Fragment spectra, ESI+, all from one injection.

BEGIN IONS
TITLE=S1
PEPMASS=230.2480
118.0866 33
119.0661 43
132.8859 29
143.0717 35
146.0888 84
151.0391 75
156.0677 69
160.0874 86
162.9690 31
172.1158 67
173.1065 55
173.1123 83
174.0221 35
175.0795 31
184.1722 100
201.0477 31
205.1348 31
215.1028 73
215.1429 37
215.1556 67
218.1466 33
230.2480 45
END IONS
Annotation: Ion formula probably C14H32NO+. This scan alone may not settle the call. Some main peaks are unassigned, so the spectrum may be mixed. Eluted at 22.6 min. Energy setting: 15.

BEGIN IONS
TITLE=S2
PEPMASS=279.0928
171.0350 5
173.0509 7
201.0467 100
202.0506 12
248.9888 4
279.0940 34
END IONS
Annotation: [M+H]+ of C18H15OP; best candidate, uncertain: Triphenylphosphine oxide, O=P(c1ccccc1)(c1ccccc1)c1ccccc1. Likely class: Benzene and substituted derivatives. This scan alone may not settle the call. Confidence 0.70. Eluted at 22.8 min. Energy setting: 15.
Peak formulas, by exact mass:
- 201.0467 = C12H10OP+ loss of C6H6
- 279.0940 = C18H16OP+ precursor
Chance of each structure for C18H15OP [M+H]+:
- Triphenylphosphine oxide, O=P(c1ccccc1)(c1ccccc1)c1ccccc1: 70%
- something else: 30%

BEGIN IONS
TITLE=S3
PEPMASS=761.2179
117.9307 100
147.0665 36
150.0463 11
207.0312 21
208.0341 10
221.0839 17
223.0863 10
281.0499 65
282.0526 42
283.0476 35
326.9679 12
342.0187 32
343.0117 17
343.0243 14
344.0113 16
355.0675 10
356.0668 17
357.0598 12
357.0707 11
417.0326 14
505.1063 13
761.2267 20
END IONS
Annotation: Reads as siloxane background ion. This scan alone may not settle the call. Confidence 0.93. Eluted at 23.0 min. Energy setting: 15.

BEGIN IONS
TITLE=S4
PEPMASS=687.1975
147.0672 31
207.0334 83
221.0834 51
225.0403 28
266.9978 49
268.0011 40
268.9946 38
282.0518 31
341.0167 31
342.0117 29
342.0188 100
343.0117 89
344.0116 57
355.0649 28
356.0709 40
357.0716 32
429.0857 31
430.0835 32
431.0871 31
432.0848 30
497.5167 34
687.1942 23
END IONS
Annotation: Reads as siloxane background ion. This scan alone may not settle the call. Confidence 0.93. Eluted at 23.3 min. Energy setting: 15.

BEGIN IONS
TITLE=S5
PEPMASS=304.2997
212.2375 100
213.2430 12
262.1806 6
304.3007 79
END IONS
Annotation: [M]+ of C21H38N: Benzododecinium, CCCCCCCCCCCC[N+](C)(C)Cc1ccccc1, or an isomer much like it. Likely class: Benzene and substituted derivatives. This scan alone may not settle the call. Confidence 0.92. Eluted at 23.3 min. Energy setting: 15.
Peak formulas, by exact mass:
- 212.2375 = C14H30N+ loss of C7H8
- 304.3007 = C21H38N+ precursor
Chance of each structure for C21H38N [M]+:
- Benzododecinium, CCCCCCCCCCCC[N+](C)(C)Cc1ccccc1: 92%
- something else: 8%

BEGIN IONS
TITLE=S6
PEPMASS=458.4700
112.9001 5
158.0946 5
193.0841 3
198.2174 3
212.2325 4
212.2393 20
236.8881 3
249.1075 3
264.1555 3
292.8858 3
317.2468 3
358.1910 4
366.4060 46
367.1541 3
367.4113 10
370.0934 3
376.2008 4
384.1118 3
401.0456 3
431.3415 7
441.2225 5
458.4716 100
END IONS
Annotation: Likely formula C32H60N ([M]+, ion C32H60N+). Eluted at 23.5 min. Energy setting: 15.

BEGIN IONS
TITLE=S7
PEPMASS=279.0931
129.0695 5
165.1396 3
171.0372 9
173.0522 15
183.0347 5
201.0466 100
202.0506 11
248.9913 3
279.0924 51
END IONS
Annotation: [M+H]+ of C18H15OP; best candidate, uncertain: Triphenylphosphine oxide, O=P(c1ccccc1)(c1ccccc1)c1ccccc1. Likely class: Benzene and substituted derivatives. This scan alone may not settle the call. Confidence 0.69. Eluted at 23.6 min. Energy setting: 15.
Peak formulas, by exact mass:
- 201.0466 = C12H10OP+ loss of C6H6
- 279.0924 = C18H16OP+ precursor
Chance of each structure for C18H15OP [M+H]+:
- Triphenylphosphine oxide, O=P(c1ccccc1)(c1ccccc1)c1ccccc1: 69%
- something else: 31%

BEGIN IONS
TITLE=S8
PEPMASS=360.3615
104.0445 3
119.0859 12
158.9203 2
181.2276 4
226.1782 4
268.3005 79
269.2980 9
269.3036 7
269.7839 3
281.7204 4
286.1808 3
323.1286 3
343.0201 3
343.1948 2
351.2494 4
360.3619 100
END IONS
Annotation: Tentatively Cetalkonium, CCCCCCCCCCCCCCCC[N+](C)(C)Cc1ccccc1 or a related isomer (C25H46N, [M]+). Likely class: Benzene and substituted derivatives. Confidence 0.58. Eluted at 23.7 min. Energy setting: 15.
Peak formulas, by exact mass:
- 119.0859 = C9H11+
- 268.3005 = C18H38N+ loss of C7H8
- 360.3619 = C25H46N+ precursor
Chance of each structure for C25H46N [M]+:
- Cetalkonium, CCCCCCCCCCCCCCCC[N+](C)(C)Cc1ccccc1: 58%
- benzyl-diethyl-tetradecylazanium, CCCCCCCCCCCCCC[N+](CC)(CC)Cc1ccccc1: 4%
- something else: 38%

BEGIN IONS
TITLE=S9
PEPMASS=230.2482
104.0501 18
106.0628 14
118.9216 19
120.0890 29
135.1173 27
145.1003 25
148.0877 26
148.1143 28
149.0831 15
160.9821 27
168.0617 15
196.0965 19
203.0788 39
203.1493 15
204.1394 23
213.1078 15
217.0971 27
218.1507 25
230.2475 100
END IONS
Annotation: Ion formula probably C14H32NO+. This scan alone may not settle the call. Some main peaks are unassigned, so the spectrum may be mixed. Eluted at 23.7 min. Energy setting: 15.

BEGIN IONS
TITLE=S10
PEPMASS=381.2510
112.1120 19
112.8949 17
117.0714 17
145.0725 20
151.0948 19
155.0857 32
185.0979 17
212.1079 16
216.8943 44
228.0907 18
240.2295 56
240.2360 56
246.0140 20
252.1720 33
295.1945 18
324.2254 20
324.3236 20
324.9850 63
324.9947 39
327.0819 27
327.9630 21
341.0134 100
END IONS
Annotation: Low-mass fragments fit 155.0857 C12H11+, 112.1120 C7H14N+. Eluted at 23.7 min. Energy setting: 15.

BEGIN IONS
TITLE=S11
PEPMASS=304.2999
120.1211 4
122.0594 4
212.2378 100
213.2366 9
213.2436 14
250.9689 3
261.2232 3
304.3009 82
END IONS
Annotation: Tentatively Benzododecinium, CCCCCCCCCCCC[N+](C)(C)Cc1ccccc1 or a related isomer (C21H38N, [M]+). Likely class: Benzene and substituted derivatives. This scan alone may not settle the call. Confidence 0.64. Eluted at 23.9 min. Energy setting: 15.
Peak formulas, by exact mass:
- 212.2378 = C14H30N+ loss of C7H8
- 304.3009 = C21H38N+ precursor
Chance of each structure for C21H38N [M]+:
- Benzododecinium, CCCCCCCCCCCC[N+](C)(C)Cc1ccccc1: 29%
- something else: 71%

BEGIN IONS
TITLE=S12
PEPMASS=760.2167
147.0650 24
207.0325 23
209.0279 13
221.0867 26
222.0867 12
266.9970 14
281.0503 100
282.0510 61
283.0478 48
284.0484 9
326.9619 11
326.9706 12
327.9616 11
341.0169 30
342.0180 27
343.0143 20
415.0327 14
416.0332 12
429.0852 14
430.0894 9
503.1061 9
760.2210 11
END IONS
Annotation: Reads as siloxane background ion. Confidence 0.95. Eluted at 24.0 min. Energy setting: 15.

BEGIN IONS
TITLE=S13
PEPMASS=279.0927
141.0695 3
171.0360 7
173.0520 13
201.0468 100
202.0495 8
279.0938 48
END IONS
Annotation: [M+H]+ of C18H15OP; best candidate, uncertain: Triphenylphosphine oxide, O=P(c1ccccc1)(c1ccccc1)c1ccccc1. This scan alone may not settle the call. Confidence 0.70. Eluted at 24.2 min. Energy setting: 15.
Peak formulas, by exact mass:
- 201.0468 = C12H10OP+ loss of C6H6
- 279.0938 = C18H16OP+ precursor
Chance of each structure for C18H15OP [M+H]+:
- Triphenylphosphine oxide, O=P(c1ccccc1)(c1ccccc1)c1ccccc1: 70%
- something else: 30%

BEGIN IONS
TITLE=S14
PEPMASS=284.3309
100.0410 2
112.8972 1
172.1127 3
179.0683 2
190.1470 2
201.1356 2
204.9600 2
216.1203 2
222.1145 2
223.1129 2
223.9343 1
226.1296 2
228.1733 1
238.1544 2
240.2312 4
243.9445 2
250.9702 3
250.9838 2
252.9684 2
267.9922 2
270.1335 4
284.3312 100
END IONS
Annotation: Not annotated. Eluted at 24.2 min. Energy setting: 15.

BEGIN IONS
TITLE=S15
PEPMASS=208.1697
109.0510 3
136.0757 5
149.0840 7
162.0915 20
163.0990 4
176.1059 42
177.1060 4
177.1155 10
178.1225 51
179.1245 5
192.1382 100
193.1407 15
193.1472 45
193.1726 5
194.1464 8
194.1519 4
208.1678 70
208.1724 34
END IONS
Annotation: Ion formula probably C13H22NO+. Confidence 0.57. Eluted at 24.2 min. Energy setting: 15.
Peak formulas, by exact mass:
- 136.0757 = C8H10NO+ loss of C5H12
- 178.1225 = C11H16NO+ loss of C2H6
- 192.1382 = C12H18NO+ loss of CH4
- 193.1472 = C12H19NO+•
- 208.1678 = C13H22NO+ precursor
- 208.1724 = C13H22NO+ precursor
Chance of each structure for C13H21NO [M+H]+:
- CC(C)(C)c1ccc(O)c(C(C)(C)C)n1 (in silico): 13%
- something else: 87%

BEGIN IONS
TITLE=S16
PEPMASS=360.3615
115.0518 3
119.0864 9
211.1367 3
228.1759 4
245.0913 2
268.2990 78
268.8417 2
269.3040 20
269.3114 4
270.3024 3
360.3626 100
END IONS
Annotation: Tentatively Cetalkonium, CCCCCCCCCCCCCCCC[N+](C)(C)Cc1ccccc1 or a related isomer (C25H46N, [M]+). Likely class: Benzene and substituted derivatives. Confidence 0.58. Eluted at 24.2 min. Energy setting: 15.
Peak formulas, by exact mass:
- 119.0864 = C9H11+
- 268.2990 = C18H38N+ loss of C7H8
- 360.3626 = C25H46N+ precursor
Chance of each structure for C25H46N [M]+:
- Cetalkonium, CCCCCCCCCCCCCCCC[N+](C)(C)Cc1ccccc1: 58%
- benzyl-diethyl-tetradecylazanium, CCCCCCCCCCCCCC[N+](CC)(CC)Cc1ccccc1: 3%
- something else: 39%

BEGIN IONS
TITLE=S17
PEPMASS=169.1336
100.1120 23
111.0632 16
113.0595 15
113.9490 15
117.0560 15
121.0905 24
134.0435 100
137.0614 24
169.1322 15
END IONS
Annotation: Ion formula probably C9H17N2O+. This scan alone may not settle the call. Some main peaks are unassigned, so the spectrum may be mixed. Eluted at 24.5 min. Energy setting: 15.

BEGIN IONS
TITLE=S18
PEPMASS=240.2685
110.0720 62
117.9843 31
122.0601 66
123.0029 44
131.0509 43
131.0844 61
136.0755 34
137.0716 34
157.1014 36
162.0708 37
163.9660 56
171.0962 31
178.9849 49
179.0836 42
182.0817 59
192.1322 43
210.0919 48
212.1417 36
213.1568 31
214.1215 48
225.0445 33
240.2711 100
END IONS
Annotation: Ion formula probably C16H34N+. May be an in-source fragment. Some main peaks are unassigned, so the spectrum may be mixed. The spectrum may be mixed. Eluted at 24.6 min. Energy setting: 15.

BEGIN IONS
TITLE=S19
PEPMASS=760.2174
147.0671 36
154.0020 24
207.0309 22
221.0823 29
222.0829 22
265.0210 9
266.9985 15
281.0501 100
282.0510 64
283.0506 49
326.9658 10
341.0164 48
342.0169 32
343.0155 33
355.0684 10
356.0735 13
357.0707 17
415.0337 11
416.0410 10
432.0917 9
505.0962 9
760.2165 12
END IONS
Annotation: Reads as siloxane background ion. Confidence 0.95. Eluted at 24.6 min. Energy setting: 15.

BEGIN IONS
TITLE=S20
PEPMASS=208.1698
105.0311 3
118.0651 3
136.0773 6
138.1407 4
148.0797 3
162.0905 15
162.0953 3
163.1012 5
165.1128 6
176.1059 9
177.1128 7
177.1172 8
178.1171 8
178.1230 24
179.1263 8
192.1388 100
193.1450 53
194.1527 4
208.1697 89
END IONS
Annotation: Ion formula probably C13H22NO+. The call may need more than this one scan. Confidence 0.65. Eluted at 24.8 min. Energy setting: 15.
Peak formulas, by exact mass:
- 178.1230 = C11H16NO+ loss of C2H6
- 192.1388 = C12H18NO+ loss of CH4
- 208.1697 = C13H22NO+ precursor

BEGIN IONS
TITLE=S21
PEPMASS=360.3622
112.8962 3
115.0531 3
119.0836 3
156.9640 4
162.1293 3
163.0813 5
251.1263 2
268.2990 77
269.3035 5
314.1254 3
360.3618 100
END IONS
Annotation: Tentatively Cetalkonium, CCCCCCCCCCCCCCCC[N+](C)(C)Cc1ccccc1 or a related isomer (C25H46N, [M]+). Likely class: Benzene and substituted derivatives. Confidence 0.58. Eluted at 24.8 min. Energy setting: 15.
Peak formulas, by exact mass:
- 268.2990 = C18H38N+ loss of C7H8
- 360.3618 = C25H46N+ precursor
Chance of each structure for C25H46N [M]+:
- Cetalkonium, CCCCCCCCCCCCCCCC[N+](C)(C)Cc1ccccc1: 58%
- benzyl-diethyl-tetradecylazanium, CCCCCCCCCCCCCC[N+](CC)(CC)Cc1ccccc1: 4%
- something else: 38%

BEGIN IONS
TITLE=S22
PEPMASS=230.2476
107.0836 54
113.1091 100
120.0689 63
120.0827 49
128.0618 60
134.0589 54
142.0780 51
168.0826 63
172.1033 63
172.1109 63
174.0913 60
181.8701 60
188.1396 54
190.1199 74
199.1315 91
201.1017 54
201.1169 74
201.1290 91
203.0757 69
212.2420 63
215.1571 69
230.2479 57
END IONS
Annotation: Ion formula probably C14H32NO+. Some main peaks are unassigned, so the spectrum may be mixed. Eluted at 24.9 min. Energy setting: 15.

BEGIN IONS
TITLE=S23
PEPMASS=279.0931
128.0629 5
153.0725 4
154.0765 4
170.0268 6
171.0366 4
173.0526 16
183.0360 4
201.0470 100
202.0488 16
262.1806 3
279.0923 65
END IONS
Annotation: [M+H]+ of C18H15OP; best candidate, uncertain: Triphenylphosphine oxide, O=P(c1ccccc1)(c1ccccc1)c1ccccc1. Likely class: Benzene and substituted derivatives. This scan alone may not settle the call. Confidence 0.69. Eluted at 25.0 min. Energy setting: 15.
Peak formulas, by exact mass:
- 201.0470 = C12H10OP+ loss of C6H6
- 279.0923 = C18H16OP+ precursor
Chance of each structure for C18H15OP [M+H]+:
- Triphenylphosphine oxide, O=P(c1ccccc1)(c1ccccc1)c1ccccc1: 69%
- something else: 31%

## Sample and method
Acquired on: Waters SYNAPT G2-S
